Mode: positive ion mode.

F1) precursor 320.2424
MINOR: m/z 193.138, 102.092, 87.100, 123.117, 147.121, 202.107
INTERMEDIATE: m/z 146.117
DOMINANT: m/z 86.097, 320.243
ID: Low-mass fragments fit 146.117 C7H16NO2+, 123.117 C9H15+, 102.092 C5H12NO+, 86.097 C5H12N+. Often a marker: 86.097 (leucine or isoleucine immonium); isomers are possible. Formula candidates: C16H34NO5+, score 0.61. RT = 123 s

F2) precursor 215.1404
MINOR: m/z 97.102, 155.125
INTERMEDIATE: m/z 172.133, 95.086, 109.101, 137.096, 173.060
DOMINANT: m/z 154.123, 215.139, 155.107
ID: Low-mass fragments fit 155.107 C9H15O2+, 154.123 C9H16NO+, 137.096 C9H13O+, 109.101 C8H13+, 97.102 C7H13+, 95.086 C7H11+. RT = 132 s

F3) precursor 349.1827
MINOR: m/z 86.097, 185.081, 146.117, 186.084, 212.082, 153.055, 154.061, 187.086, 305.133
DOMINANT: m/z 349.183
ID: Low-mass fragments fit 154.061 C6H8N3O2+, 153.055 C8H9O3+, 146.117 C7H16NO2+, 86.097 C5H12N+. Often a marker: 86.097 (leucine or isoleucine immonium); isomers are possible. Formula candidates: C12H25N6O6+, score 0.41. RT = 114 s

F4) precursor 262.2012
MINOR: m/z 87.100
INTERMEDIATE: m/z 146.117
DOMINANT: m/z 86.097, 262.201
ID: Ion C13H28NO4+, likely [M+H]+ of C13H27NO4; structure open. Confidence 0.80. RT = 73 s.
Fragment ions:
- 86.097: C5H12N+
- 146.117: C7H16NO2+
- 262.201: precursor

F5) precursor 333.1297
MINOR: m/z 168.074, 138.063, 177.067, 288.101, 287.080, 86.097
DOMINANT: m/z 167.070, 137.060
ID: Possibly a dimer of the ion at 167.070. Low-mass fragments fit 86.097 C5H12N+. Formula candidates: C13H21N2O8+, score 0.22. RT = 111 s

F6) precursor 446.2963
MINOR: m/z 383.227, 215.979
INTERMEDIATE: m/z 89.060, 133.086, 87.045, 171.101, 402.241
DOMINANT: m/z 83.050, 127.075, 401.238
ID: Ion C19H44NO10+, likely [M+NH4]+ of C19H40O10; structure open. This scan alone may not settle the call. Confidence 0.85. RT = 120 s.
Fragment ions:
- 83.050: C5H7O+
- 87.045: C4H7O2+
- 89.060: C4H9O2+
- 127.075: C7H11O2+
- 133.086: C6H13O3+
- 171.101: C9H15O3+
- 383.227: C17H35O9+
- 401.238: C17H37O10+

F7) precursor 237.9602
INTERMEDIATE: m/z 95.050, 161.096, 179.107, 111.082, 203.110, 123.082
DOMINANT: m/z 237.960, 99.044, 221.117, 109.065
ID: The ion is C7H5NNaO3S2+. Another ion of the same compound would help confirm this. Some main peaks are unassigned, so the spectrum may be mixed. RT = 119 s

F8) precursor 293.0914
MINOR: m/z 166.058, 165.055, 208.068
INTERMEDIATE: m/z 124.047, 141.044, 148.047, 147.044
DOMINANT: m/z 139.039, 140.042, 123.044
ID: Low-mass fragments fit 139.039 C7H7O3+, 123.044 C7H7O2+. Formula candidates: C9H17N4O5S+, score 0.12. RT = 105 s

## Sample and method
Listed for the study as a whole: Homo sapiens, environmental samples
Mass spectrometer: Orbitrap (Q-Exactive)
Study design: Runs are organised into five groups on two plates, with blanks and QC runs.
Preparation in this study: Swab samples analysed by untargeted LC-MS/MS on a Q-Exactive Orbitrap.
Material: swab
MassIVE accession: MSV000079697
